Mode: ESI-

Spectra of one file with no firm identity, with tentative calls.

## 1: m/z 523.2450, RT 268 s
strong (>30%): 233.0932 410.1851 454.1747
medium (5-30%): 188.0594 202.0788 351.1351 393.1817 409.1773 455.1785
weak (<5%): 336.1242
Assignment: Fragments: 393.1817 C23H25N2O4-, 351.1351 C20H19N2O4-, 233.0932 C12H13N2O3-. Tentative composition C29H35N2O7-. Estimated probability 0.64.

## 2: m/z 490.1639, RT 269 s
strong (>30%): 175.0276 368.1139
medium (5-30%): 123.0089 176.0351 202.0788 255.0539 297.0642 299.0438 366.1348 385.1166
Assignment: Formula candidates: C24H29NO8P-, score 0.67. Top candidate: [M-H]- of C24H30NO8P.

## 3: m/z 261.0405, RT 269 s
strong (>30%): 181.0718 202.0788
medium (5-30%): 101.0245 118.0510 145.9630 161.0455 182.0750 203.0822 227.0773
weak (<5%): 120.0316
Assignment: Ion formula C13H9O6-; adduct and structure open. A better scan would help confirm this. Some main peaks are unassigned, so the spectrum may be mixed.

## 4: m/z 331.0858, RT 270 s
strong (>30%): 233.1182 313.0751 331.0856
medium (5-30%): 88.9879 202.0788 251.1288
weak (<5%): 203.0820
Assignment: Losses from the precursor: H2O to 313.0751, SO3 to 251.1288. Fragment formulas: 313.0751 C14H17O6S-, 251.1288 C14H19O4-, 233.1182 C14H17O3-, 88.9879 C2HO4-. Tentative composition C14H19O7S-. Estimated probability 0.78.
Chance of each structure for C14H20O7S [M-H]-: O=C(O)CCCCCCc1cccc(OS(=O)(=O)O)c1CO (in silico), p=10%; something else, p=90%

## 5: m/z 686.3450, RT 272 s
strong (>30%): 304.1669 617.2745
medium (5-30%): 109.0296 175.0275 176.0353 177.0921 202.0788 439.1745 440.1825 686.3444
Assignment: By mass alone: 109.0296 C6H5O2-. Formula candidates: C39H48N3O8-, score 0.27.

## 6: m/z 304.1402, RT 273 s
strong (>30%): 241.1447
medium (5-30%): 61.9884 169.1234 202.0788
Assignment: By mass alone: 169.1234 C10H17O2-. Formula candidates: C13H22NO7-, score 0.85.

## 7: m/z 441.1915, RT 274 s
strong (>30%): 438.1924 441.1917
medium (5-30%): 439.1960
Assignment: Ion formula C25H29O7-; adduct and structure open. A better scan would help confirm this. Some main peaks are unassigned, so the spectrum may be mixed.

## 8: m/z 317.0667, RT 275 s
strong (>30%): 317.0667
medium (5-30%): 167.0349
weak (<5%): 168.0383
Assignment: [M-H]- of C16H14O7; probably Cc1cc(O)cc(O)c1C(=O)Oc1cc(O)cc(C)c1C(=O)O or a near isomer. Likely class: Depsides and depsidones. A better scan would help confirm this. Estimated probability 0.88.
Chance of each structure for C16H14O7 [M-H]-: Lecanoric Acid, Cc1cc(OC(=O)c2c(C)cc(O)cc2O)cc(O)c1C(=O)O, p=28%; Cc1cc(O)cc(O)c1C(=O)Oc1cc(O)cc(C)c1C(=O)O, p=8%; something else, p=64%

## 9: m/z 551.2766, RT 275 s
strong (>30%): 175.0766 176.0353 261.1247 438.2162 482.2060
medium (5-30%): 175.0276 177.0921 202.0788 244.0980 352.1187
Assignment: Main product ions: 261.1247 C14H17N2O3-, 176.0353 C9H6NO3-, 175.0766 C11H11O2-. C31H39N2O7-; most likely C31H40N2O7 as [M-H]-. No structure assigned. Estimated probability 0.81.

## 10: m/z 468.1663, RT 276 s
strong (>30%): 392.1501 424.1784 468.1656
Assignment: C25H26NO8-; most likely C25H27NO8 as [M-H]-. No structure assigned. Likely class: Carboxylic acids and derivatives. Estimated probability 0.84.

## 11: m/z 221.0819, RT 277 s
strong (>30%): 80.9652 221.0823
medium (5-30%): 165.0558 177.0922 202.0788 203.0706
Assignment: Losses from the precursor: H2O to 203.0706, CO2 to 177.0922. Assigned ions: 203.0706 C12H11O3-, 177.0922 C11H13O2-, 165.0558 C9H9O3-. Ion formula C12H13O4-; adduct and structure open. Estimated probability 1.00.

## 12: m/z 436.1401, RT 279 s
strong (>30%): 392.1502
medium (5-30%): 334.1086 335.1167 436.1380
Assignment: Losses from the precursor: CO2 to 392.1502. Peaks explained: 392.1502 C23H22NO5-, 334.1086 C20H16NO4-. Tentative composition C24H22NO7-. Estimated probability 0.58.

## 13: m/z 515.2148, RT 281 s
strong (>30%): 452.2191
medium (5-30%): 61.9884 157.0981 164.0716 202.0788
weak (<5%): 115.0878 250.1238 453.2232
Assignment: Formula candidates: C25H31N4O8-, score 0.56. Top candidate: [M-H]- of C25H32N4O8. If C25H31N4O8-: assigned ions: 164.0716 C9H10NO2-, 157.0981 C7H13N2O2-.

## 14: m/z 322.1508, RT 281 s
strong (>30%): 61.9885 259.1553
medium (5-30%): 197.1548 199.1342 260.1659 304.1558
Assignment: Fragment formulas: 199.1342 C11H19O3-, 197.1548 C12H21O2-. Tentative composition C13H24NO8-. Estimated probability 0.58.

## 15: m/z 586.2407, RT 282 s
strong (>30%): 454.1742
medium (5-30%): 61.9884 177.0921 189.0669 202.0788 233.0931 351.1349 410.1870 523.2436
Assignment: Formula candidates: C29H36N3O10-, score 0.51.

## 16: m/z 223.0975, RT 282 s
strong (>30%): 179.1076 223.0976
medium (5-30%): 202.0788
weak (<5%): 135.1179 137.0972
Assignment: Losses from the precursor: CO2 to 179.1076. Main product ions: 179.1076 C11H15O2-, 137.0972 C9H13O-, 135.1179 C10H15-. [M-H]- of C12H16O4, probably Olivetolcarboxylic acid, CCCCCc1cc(O)cc(O)c1C(=O)O. Likely class: Benzene and substituted derivatives. Estimated probability 0.80.
Chance of each structure for C12H16O4 [M-H]-: Olivetolcarboxylic acid, CCCCCc1cc(O)cc(O)c1C(=O)O, p=80%; something else, p=20%

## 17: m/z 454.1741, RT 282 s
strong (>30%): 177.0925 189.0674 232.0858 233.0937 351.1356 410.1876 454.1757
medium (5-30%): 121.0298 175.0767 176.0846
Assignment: Reads as metal adduct ion. Estimated probability 0.53.

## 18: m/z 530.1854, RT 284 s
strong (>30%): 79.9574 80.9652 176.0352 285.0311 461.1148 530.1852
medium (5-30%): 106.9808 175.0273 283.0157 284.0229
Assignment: Formula candidates: C27H32NO8S-, score 0.88. Top candidate: [M-H]- of C27H33NO8S. If C27H32NO8S-: assigned ions: 176.0352 C9H6NO3-, 80.9652 HO3S-.

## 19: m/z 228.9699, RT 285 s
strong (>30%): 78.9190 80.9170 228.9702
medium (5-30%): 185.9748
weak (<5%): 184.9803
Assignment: Ion formula C8H7BrNO2-; adduct and structure open. The selected precursor is its M+1 isotope peak.

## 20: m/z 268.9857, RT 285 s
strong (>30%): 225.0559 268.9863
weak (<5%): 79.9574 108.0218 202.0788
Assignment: Ion formula C12H8ClO3S-; adduct and structure open. The selected precursor is its M+2 isotope peak.

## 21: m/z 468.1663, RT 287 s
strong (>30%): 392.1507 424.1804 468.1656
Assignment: C25H26NO8-; most likely C25H27NO8 as [M-H]-. No structure assigned. Likely class: Carboxylic acids and derivatives. Estimated probability 0.84.

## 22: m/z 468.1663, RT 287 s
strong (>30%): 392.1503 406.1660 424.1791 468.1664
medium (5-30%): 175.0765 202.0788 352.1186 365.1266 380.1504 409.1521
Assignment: Assigned ions: 406.1660 C24H24NO5-, 392.1503 C23H22NO5-, 380.1504 C22H22NO5-, 175.0765 C11H11O2-. C25H26NO8-; most likely C25H27NO8 as [M-H]-. No structure assigned. Estimated probability 0.86.

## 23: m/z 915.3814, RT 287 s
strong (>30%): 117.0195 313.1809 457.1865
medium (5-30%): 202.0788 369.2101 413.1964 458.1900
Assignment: Fragment formulas: 457.1865 C25H29O8-, 117.0195 C4H5O4-. Tentative composition C50H59O16-. Estimated probability 0.84.

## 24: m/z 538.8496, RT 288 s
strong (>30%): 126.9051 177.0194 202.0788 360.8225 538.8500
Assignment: Reads as inorganic or metal-containing ion. Estimated probability 0.80.

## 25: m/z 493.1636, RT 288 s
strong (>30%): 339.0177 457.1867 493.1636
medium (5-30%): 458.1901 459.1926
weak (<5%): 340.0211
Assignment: Losses from the precursor: HCl to 457.1867. Tentative composition C25H30ClO8-. Estimated probability 0.57.

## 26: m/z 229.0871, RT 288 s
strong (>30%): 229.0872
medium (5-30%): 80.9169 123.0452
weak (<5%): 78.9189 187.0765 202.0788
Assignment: Losses from the precursor: C2H2O to 187.0765. C14H13O3-; most likely C14H14O3 as [M-H]-. No structure assigned.

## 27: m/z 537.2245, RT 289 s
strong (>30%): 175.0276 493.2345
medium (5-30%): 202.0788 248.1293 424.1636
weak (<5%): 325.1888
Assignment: Losses from the precursor: CO2 to 493.2345. Formula candidates: C29H33N2O8-, score 0.60. Top candidate: [M-H]- of C29H34N2O8. If C29H33N2O8-: fragment formulas: 493.2345 C28H33N2O6-, 248.1293 C14H18NO3-.

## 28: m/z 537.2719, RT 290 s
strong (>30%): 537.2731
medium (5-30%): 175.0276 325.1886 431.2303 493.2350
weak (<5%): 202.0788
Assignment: Formula candidates: C29H37N4O6-, score 0.26.

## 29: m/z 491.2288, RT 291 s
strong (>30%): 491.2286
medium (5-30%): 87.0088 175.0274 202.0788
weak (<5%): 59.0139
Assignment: Fragments: 87.0088 C3H3O3-, 59.0139 C2H3O2-. Tentative composition C26H35O9-. Estimated probability 0.83.

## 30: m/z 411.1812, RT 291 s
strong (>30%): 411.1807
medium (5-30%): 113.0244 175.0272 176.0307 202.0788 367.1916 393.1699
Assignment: Losses from the precursor: H2O to 393.1699, CO2 to 367.1916. Ion formula C24H27O6-; adduct and structure open. Another ion of the same compound would help confirm this. Estimated probability 0.94.
